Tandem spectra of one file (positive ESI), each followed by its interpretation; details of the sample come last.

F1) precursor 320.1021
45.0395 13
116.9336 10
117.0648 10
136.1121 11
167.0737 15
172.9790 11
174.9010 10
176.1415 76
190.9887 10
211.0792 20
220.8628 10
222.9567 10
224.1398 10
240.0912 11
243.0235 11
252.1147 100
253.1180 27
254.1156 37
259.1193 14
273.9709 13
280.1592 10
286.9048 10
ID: The ion is C15H20ClNNaO3+. A better scan would help confirm this. tR 6.0 min.

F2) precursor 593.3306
81.0694 5 C6H9+
227.1501 5 C10H19N4O2+
266.1559 5
269.1353 6
271.1457 8
285.1579 12 C14H23NO5+•
342.6563 5
343.1649 53 C19H23N2O4+
344.1714 100 C19H24N2O4+•
345.1783 59 C14H25N4O6+
358.4419 5
389.1200 5
425.9551 6
452.2485 8
454.5175 5
462.9829 5
467.2277 8 C25H31N4O5+
468.2453 43
469.2538 17
470.2635 89 C26H36N3O5+
471.2670 22
593.3320 61 precursor
ID: Likely formula C33H44N4O6 ([M+H]+, ion C33H45N4O6+). Class: Tetrapyrroles and derivatives. A better scan would help confirm this. Estimated probability 0.82. tR 4.4 min.
Ranked candidates for C33H44N4O6 [M+H]+: CCC1=C(C)C(=O)NC1CC1=NC(=Cc2[nH]c(CC3NC(=O)C(CC)C3C)c(C)c2CCC(=O)O)C(CCC(=O)O)=C1C (in silico) (10%) | CCC=C(C)C(Cc1[nH]c(C=C2N=C(CC3NC(=O)C(C)=C3CC)C(C)=C2CCC(=O)O)c(CCC(=O)O)c1C)NC=O (3%) | other (87%)

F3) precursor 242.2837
100.1116 29 C6H14N+
108.0886 4
121.0672 4
129.1474 4
130.1585 17 C8H20N+
142.1591 100 C9H20N+
143.1631 18
144.0505 5
149.0128 5
155.0011 4
155.0875 4
170.1120 5
171.0806 5
184.2044 20
185.1312 5
185.2124 6
186.2225 35
187.2216 18
188.8816 5
197.0449 4
242.2845 56 precursor
ID: Tentatively Tetrabutylammonium, CCCC[N+](CCCC)(CCCC)CCCC (C16H36N, [M]+). Class: Organonitrogen compounds. A better scan would help confirm this. Estimated probability 0.54. tR 5.1 min.
Ranked candidates: Tetrabutylammonium, CCCC[N+](CCCC)(CCCC)CCCC as [M]+ (54%) | Hexadecylamine, CCCCCCCCCCCCCCCCN as [M+H]+ (4%) | other (42%)

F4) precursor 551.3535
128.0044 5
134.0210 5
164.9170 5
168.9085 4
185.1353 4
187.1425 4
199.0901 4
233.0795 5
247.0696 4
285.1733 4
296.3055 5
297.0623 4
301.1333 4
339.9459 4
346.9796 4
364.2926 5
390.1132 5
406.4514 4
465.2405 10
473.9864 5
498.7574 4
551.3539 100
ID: Best ion formula, uncertain: C29H52NaO8+. Another ion of the same compound would help confirm this. tR 7.3 min.

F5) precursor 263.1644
85.0671 5
88.0761 6
92.0590 6
101.9488 5
105.0707 5 C8H9+
115.0557 5
116.9852 9
119.0856 8 C9H11+
121.1000 15
133.0671 7
134.0965 6
138.9940 6
149.0956 100 C10H13O+
150.0972 23
162.0765 6
178.1049 6
182.9478 5
196.1418 5
207.1140 6
221.1111 7
241.0779 6
261.1290 6
ID: Best ion formula, uncertain: C16H23O3+. Estimated probability 0.80. tR 6.4 min.

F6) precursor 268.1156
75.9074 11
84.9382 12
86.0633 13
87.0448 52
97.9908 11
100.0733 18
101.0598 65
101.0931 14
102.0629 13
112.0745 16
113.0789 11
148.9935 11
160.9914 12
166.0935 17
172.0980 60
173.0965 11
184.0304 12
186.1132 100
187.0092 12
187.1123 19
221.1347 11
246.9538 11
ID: The ion is C11H19NNaO5+. Another ion of the same compound would help confirm this. tR 3.6 min.

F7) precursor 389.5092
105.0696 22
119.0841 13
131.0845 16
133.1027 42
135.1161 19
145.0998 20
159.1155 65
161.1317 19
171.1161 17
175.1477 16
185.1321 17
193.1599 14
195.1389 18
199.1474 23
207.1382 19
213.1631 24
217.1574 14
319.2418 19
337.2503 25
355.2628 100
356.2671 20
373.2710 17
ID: By mass alone: 171.1161 C13H15+, 161.1317 C12H17+, 135.1161 C10H15+, 105.0696 C8H9+. tR 5.2 min.

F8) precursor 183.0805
77.0391 14 C6H5+
84.9611 5
97.9712 4
98.9596 5
99.0288 5
101.9487 13
105.0335 100 C7H5O+ (C6H6 lost)
106.0357 12
113.9646 5
114.9599 6
116.9726 11
120.0261 5
131.0865 6
135.9451 5
138.0300 4
146.9958 6
147.0367 5
148.9571 6
153.0704 6 C12H9+ (CH2O lost)
156.0473 12
156.9476 4
163.9100 5
ID: Tentatively Benzophenone, O=C(c1ccccc1)c1ccccc1 (C13H10O, [M+H]+). Class: Benzene and substituted derivatives. Estimated probability 0.58. tR 5.9 min.
Ranked candidates for C13H10O [M+H]+: Benzophenone, O=C(c1ccccc1)c1ccccc1 (58%) | Carlina oxide, C(#Cc1ccco1)Cc1ccccc1 (4%) | 2-[(6E)-nona-6,8-dien-2,4-diynyl]furan, C=CC=CC#CC#CCc1ccco1 (4%) | other (34%)

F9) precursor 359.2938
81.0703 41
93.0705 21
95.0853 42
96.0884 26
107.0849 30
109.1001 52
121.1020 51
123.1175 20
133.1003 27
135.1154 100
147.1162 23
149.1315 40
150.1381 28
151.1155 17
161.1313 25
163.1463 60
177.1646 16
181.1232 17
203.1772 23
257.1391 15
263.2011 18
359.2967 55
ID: By mass alone: 147.1162 C11H15+, 123.1175 C9H15+, 107.0849 C8H11+, 95.0853 C7H11+, 93.0705 C7H9+, 81.0703 C6H9+. tR 7.2 min.

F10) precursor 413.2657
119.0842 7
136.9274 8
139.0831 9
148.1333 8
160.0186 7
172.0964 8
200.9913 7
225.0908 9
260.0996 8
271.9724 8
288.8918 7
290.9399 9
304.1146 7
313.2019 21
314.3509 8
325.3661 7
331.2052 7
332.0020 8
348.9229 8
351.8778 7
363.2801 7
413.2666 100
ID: The ion is C24H38NaO4+. Another ion of the same compound would help confirm this. tR 6.0 min.

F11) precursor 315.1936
129.0693 26 C10H9+
131.0833 21
143.0855 25 C11H11+
157.1001 18 C12H13+
165.0672 21
181.1000 28
183.1155 18
184.1176 19
189.1281 18 C13H17O+
193.1014 19
195.1158 94 C15H15+
197.1383 21
209.1332 35 C16H17+
210.1362 25
213.1275 37 C15H17O+
215.1499 20
221.1334 19 C17H17+ (C3H10O3 lost)
223.1460 31
251.1786 88 C19H23+ (CH2O2 + H2O lost)
269.1891 100 C19H25O+ (CH2O2 lost)
270.1944 36
297.1809 17
ID: Best ion formula, uncertain: C20H27O3+. A better scan would help confirm this. Estimated probability 0.73. tR 4.9 min.

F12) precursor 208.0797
137.0282 11
150.0671 8
152.0148 7
165.0242 100 C8H7NOS+•
166.0274 13
167.0211 6
170.9897 4
176.0490 5
178.0319 41 C9H8NOS+ (C2H6 lost)
179.0376 7
192.0472 10 C10H10NOS+ (CH4 lost)
193.0567 32
194.0552 4
208.0789 90 precursor
ID: Likely formula C11H13NOS ([M+H]+, ion C11H14NOS+). A better scan would help confirm this. Estimated probability 0.75. tR 5.5 min.

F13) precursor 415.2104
91.0528 13
104.0610 9
105.0696 5 C8H9+
107.0863 10 C8H11+
108.0916 8
119.0857 100 C9H11+
120.0884 13
133.0605 5
134.0692 6
135.0810 11 C9H11O+
151.0731 8 C7H12NaO2+
167.0068 6
200.1520 5
215.0133 6
259.3176 5
269.1058 7
291.0617 5
303.0058 5
313.2040 5
355.2595 9
413.2746 6
415.2072 6 precursor
ID: Best ion formula, uncertain: C22H32NaO6+. Estimated probability 0.56. tR 6.1 min.

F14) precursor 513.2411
87.0474 4
101.0595 24 C5H9O2+
112.0784 6
172.0974 62 C8H14NO3+
186.1126 100 C9H16NO3+
187.1170 11
188.1183 5
208.0963 8 C11H14NO3+
268.1153 93 C11H19NNaO5+
269.1185 7
387.9917 4
ID: Best ion formula, uncertain: C22H38N2NaO10+. Estimated probability 0.78. tR 3.7 min.

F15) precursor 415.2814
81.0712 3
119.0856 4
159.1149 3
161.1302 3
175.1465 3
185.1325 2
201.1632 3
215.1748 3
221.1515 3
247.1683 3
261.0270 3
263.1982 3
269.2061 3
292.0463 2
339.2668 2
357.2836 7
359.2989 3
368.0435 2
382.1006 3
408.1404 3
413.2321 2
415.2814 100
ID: Best ion formula, uncertain: C24H40NaO4+. tR 6.2 min.

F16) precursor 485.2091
87.0443 6 C4H7O2+
172.0967 100 C8H14NO3+
173.1000 10
194.0792 7 C8H13NNaO3+
254.0996 56 C10H17NNaO5+
255.1014 8
ID: Best ion formula, uncertain: C20H34N2NaO10+. Class: Carboxylic acids and derivatives. Estimated probability 0.89. tR 3.1 min.

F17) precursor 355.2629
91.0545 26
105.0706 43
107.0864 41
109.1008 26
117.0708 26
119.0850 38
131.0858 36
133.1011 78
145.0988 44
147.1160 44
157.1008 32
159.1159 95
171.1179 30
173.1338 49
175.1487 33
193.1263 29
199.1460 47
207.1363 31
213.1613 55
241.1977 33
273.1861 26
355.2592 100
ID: By mass alone: 157.1008 C12H13+, 147.1160 C11H15+, 133.1011 C10H13+, 131.0858 C10H11+, 119.0850 C9H11+, 109.1008 C8H13+, 105.0706 C8H9+, 91.0545 C7H7+. tR 5.1 min.

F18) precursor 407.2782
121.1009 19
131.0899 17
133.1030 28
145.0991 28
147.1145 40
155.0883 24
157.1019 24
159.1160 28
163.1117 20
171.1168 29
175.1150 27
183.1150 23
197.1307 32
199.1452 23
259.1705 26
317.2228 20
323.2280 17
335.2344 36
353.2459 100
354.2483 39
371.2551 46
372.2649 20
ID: The ion is C24H39O5+. tR 4.8 min.

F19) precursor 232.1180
87.0447 100 C4H7O2+
88.0518 11
88.0798 28
89.0490 8
96.9974 8
106.0870 10 C4H12NO2+
112.0755 13 C6H10NO+
113.9664 8
117.0582 11
130.0859 65 C6H12NO2+
134.0149 9
145.0208 8
148.0992 8
149.0977 8
170.9817 8
172.0956 27
173.1044 8
174.1024 7
178.9238 7
180.0658 8 C9H10NO3+ (CH8O2 lost)
229.0687 8
229.1138 9
ID: Best ion formula, uncertain: C10H18NO5+. Estimated probability 0.79. tR 3.2 min.
Ranked candidates for C10H17NO5 [M+H]+: 2-[acetyl(2-acetyloxyethyl)amino]ethyl acetate, CC(=O)OCCN(CCOC(C)=O)C(C)=O (40%) | other (60%)

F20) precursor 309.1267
83.0505 6
85.0409 7
87.0251 5
91.0554 28
100.0391 18 C4H6NO2+
112.0257 5
112.0896 6
113.0300 13
128.0535 100 C6H10NS+
129.0550 13
131.0779 6
136.0779 10
139.0867 6 C7H11N2O+
141.0573 6
146.0625 10 C6H12NOS+
159.0912 8 C10H11N2+
162.1053 5
164.0541 8
174.0586 48 C7H12NO2S+ (piece *CC1NC(C(=O)O)C(C)(C)S1)
177.1032 10
263.1187 12
309.1272 7 precursor
ID: Likely benzylpenilloic acid, CC1(C)SC(CNC(=O)Cc2ccccc2)NC1C(=O)O (C15H20N2O3S, [M+H]+). Class: Carboxylic acids and derivatives. Estimated probability 0.75. tR 3.7 min.
Ranked candidates for C15H20N2O3S [M+H]+: benzylpenilloic acid, CC1(C)SC(CNC(=O)Cc2ccccc2)NC1C(=O)O (75%) | other (25%)

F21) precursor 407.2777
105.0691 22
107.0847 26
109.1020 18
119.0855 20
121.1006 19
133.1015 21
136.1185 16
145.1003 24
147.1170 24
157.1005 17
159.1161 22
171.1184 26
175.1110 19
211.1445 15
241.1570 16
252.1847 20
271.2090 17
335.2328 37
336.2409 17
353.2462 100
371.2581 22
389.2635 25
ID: The ion is C24H39O5+. tR 5.4 min.

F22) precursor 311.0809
92.0499 26 C6H6N+ (piece *c1ccc(N)cc1)
93.0600 7
108.0442 70 C6H6NO+
109.0497 5
113.0577 5
127.0503 5 C5H7N2O2+
141.0530 11 C5H7N3O2+•
154.0602 23 C6H8N3O2+ (piece *Nc1cc(OC)nc(OC)n1)
155.0675 9
156.0110 30 C6H6NO2S+ (piece *S(=O)(=O)c1ccc(N)cc1)
156.0769 100 C6H10N3O2+ (piece *Nc1cc(OC)nc(OC)n1)
157.0157 7
157.0816 15
158.0072 5
173.0567 23
218.0243 17
245.1050 13
311.0804 21 precursor
ID: Likely Sulfadimethoxine, COc1cc(NS(=O)(=O)c2ccc(N)cc2)nc(OC)n1 (C12H14N4O4S, [M+H]+). Class: Benzene and substituted derivatives. Estimated probability 0.77. tR 4.3 min.
Ranked candidates for C12H14N4O4S [M+H]+: Sulfadimethoxine, COc1cc(NS(=O)(=O)c2ccc(N)cc2)nc(OC)n1 (77%) | sulphamoprine, COc1cc(OC)nc(NS(=O)(=O)c2ccc(N)cc2)n1 (9%) | Sulfadoxine, COc1ncnc(NS(=O)(=O)c2ccc(N)cc2)c1OC (5%) | other (9%)

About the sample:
Sample origin: Rattus norvegicus
Instrument: maXis
Sample metadata: material: feces; method: C18 reverse-phase LC-MS/MS, positive polarity
Data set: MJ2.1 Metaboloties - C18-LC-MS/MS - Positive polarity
